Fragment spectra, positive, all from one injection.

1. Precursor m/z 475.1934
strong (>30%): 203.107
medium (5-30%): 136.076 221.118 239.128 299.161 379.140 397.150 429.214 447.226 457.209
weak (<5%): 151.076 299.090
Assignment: Tentative formulas, best first: C20H31N2O11+ (score 0.12, explains 65%). Precursor loses C6H8O6 to 299.161. Small ions: 136.076 C8H10NO+. Often a marker: 136.076 (tyrosine immonium); isomers are possible. Energy setting: 10.

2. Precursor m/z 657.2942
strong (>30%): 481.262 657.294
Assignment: Ion C26H50NaO17+, likely [M+Na]+ of C26H50O17; structure open. This ion alone may not settle the call. Energy setting: 20.
Peaks: m/z 481.262 C20H42NaO11+; m/z 657.294 precursor

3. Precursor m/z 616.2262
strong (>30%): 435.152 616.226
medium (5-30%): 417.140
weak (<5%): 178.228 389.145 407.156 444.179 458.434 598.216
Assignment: Ion C28H34N5O11+, likely [M+H]+ of C28H33N5O11; structure open. This scan alone may not settle the call. Energy setting: 10.
Peaks: m/z 435.152 C19H23N4O8+; m/z 598.216 C28H32N5O10+ (loss of H2O); m/z 616.226 precursor
Structure candidates for C28H33N5O11 [M+H]+, most likely first: NC(CC(=O)O)C(=O)NCC(=O)NC(CC(=O)O)C(=O)NC(Cc1ccccc1)C(=O)NC(Cc1ccc(O)cc1)C(=O)O (in silico) (13%); other (87%)

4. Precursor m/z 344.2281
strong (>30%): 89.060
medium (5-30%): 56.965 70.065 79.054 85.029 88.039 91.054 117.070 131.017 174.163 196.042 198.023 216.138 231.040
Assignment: [M+NH4]+ of C14H30O8, probably heptaethylene glycol, OCCOCCOCCOCCOCCOCCOCCO. Energy setting: 50.
Peaks: m/z 79.054 C6H7+; m/z 85.029 C4H5O2+; m/z 89.060 C4H9O2+; m/z 91.054 C7H7+; m/z 117.070 C9H9+
Structure candidates for C14H30O8 [M+NH4]+, most likely first: heptaethylene glycol, OCCOCCOCCOCCOCCOCCOCCO (87%); other (13%)

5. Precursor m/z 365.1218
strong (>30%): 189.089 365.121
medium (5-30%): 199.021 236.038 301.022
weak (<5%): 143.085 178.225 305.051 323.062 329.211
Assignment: Ion C16H22NaO8+, likely [M+Na]+ of C16H22O8; structure open. This scan alone may not settle the call. Energy setting: 15.
Peaks: m/z 143.085 C11H11+; m/z 189.089 C10H14NaO2+; m/z 199.021 C6H8NaO6+; m/z 365.121 precursor

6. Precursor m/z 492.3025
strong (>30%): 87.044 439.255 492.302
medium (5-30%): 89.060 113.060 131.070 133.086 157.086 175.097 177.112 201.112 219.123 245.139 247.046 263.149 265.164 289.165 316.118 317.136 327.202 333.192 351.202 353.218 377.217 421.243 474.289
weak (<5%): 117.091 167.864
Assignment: [M+NH4]+ of C20H42O12; a weak lead is OCCOCCOCCOCCOCCOOCCOCCOCCOCCOCCO or something close to it. Class: Organooxygen compounds. This scan alone may not settle the call. Energy setting: 15.
Peaks: m/z 87.044 C4H7O2+; m/z 89.060 C4H9O2+; m/z 113.060 C6H9O2+; m/z 117.091 C6H13O2+; m/z 131.070 C6H11O3+; m/z 133.086 C6H13O3+; m/z 157.086 C8H13O3+; m/z 175.097 C8H15O4+; m/z 177.112 C8H17O4+; m/z 201.112 C10H17O4+; m/z 219.123 C10H19O5+; m/z 245.139 C12H21O5+; m/z 263.149 C12H23O6+; m/z 265.164 C12H25O6+; m/z 327.202 C14H31O8+; m/z 377.217 C18H33O8+; m/z 421.243 C20H37O9+ (loss of H9NO3); m/z 439.255 C20H39O10+ (loss of 2 H2O + NH3); m/z 492.302 precursor
Structure candidates for C20H42O12 [M+NH4]+, most likely first: OCCOCCOCCOCCOCCOOCCOCCOCCOCCOCCO (16%); other (84%)

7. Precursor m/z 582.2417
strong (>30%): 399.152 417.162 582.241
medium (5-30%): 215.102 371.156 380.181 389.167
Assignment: Best ion formula, uncertain: C25H36N5O11+. Energy setting: 15.
Peaks: m/z 215.102 C9H15N2O4+; m/z 380.181 C18H26N3O6+; m/z 389.167 C15H25N4O8+; m/z 399.152 C16H23N4O8+; m/z 417.162 C16H25N4O9+; m/z 582.241 precursor

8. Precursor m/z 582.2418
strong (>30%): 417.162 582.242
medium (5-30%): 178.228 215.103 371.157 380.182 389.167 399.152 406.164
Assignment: Best ion formula, uncertain: C25H36N5O11+. Energy setting: 15.
Peaks: m/z 215.103 C9H15N2O4+; m/z 371.157 C15H23N4O7+; m/z 380.182 C18H26N3O6+; m/z 389.167 C15H25N4O8+; m/z 399.152 C16H23N4O8+; m/z 417.162 C16H25N4O9+; m/z 582.242 precursor

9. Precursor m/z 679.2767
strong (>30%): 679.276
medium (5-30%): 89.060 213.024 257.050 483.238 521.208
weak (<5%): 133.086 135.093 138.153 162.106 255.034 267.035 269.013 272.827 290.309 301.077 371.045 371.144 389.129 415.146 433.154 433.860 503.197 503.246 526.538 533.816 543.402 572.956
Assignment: Precursor loses C6H8O6 to 503.246. Small ions: 133.086 C6H13O3+, 89.060 C4H9O2+. Often a marker: 133.086 (polyethylene glycol unit), 89.060 (polyethylene glycol unit); isomers are possible. Energy setting: 25.

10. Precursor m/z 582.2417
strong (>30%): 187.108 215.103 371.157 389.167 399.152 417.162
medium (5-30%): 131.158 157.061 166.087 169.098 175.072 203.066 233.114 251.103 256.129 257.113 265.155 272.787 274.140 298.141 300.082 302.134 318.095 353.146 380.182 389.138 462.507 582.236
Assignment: Tentative formulas, best first: C25H36N5O11+ (score 0.22, explains 97%). Small ions: 169.098 C8H13N2O2+, 166.087 C9H12NO2+, 157.061 C6H9N2O3+. Energy setting: 25.

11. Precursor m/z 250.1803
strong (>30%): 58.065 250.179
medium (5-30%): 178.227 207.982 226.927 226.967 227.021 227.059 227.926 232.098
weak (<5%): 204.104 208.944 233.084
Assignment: Ion C15H24NO2+, likely [M+H]+ of C15H23NO2; structure open. This scan alone may not settle the call. Energy setting: 20.
Peaks: m/z 58.065 C3H8N+; m/z 250.179 precursor
Structure candidates for C15H23NO2 [M+H]+, most likely first: N,O-Desmethyltramadol, CN(C)CC1CCCCC1(O)c1cccc(O)c1 (41%); COc1cccc(C2(O)CCCC2CN(C)C)c1 (3%); other (56%)

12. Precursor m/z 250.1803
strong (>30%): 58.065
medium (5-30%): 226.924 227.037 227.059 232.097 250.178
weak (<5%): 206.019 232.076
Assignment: Tentatively N,O-Desmethyltramadol, CN(C)CC1CCCCC1(O)c1cccc(O)c1 (C15H23NO2, [M+H]+). Energy setting: 20.
Peaks: m/z 58.065 C3H8N+; m/z 250.178 precursor
Structure candidates for C15H23NO2 [M+H]+, most likely first: N,O-Desmethyltramadol, CN(C)CC1CCCCC1(O)c1cccc(O)c1 (69%); other (31%)

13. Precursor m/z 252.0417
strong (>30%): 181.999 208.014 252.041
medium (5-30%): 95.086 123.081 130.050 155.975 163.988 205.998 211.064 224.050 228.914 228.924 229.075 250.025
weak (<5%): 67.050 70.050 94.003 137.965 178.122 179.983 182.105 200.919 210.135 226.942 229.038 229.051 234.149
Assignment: No annotation. Energy setting: 20.

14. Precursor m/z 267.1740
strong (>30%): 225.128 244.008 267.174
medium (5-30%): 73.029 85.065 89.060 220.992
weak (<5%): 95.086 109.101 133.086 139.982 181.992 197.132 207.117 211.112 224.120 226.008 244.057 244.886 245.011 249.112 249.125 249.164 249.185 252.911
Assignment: Best ion formula, uncertain: C19H23O+. Energy setting: 20.

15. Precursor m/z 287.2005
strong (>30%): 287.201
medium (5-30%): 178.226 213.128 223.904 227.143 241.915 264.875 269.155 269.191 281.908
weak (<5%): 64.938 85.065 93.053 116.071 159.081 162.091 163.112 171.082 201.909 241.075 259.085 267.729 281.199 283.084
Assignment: Ion C19H27O2+, likely [M+H]+ of C19H26O2; structure open. Energy setting: 20.

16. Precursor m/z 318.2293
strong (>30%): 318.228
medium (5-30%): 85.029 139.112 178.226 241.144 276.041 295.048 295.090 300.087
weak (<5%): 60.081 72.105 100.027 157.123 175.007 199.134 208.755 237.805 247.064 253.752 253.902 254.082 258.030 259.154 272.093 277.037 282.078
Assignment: Small ions: 157.123 C9H17O2+, 139.112 C9H15O+, 85.029 C4H5O2+, 60.081 C3H10N+. Often a marker: 85.029 (the acylcarnitine marker); isomers are possible. Energy setting: 20.

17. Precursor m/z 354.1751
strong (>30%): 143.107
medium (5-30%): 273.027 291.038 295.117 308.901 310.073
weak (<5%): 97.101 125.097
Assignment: Ion C14H28NO9+, likely [M+NH4]+ of C14H24O9; structure open. This scan alone may not settle the call. Energy setting: 20.
Peaks: m/z 97.101 C7H13+; m/z 125.097 C8H13O+; m/z 143.107 C8H15O2+

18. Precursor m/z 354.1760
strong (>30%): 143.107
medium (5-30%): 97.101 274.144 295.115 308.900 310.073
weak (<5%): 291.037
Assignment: Ion C14H28NO9+, likely [M+NH4]+ of C14H24O9; structure open. This scan alone may not settle the call. Energy setting: 20.
Peaks: m/z 97.101 C7H13+; m/z 143.107 C8H15O2+

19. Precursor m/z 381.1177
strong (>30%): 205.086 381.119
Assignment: Ion C18H21O9+, likely [M+H]+ of C18H20O9; structure open. This scan alone may not settle the call. Energy setting: 20.
Peaks: m/z 205.086 C12H13O3+; m/z 381.119 precursor

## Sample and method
Source given for the study: Homo sapiens
Project: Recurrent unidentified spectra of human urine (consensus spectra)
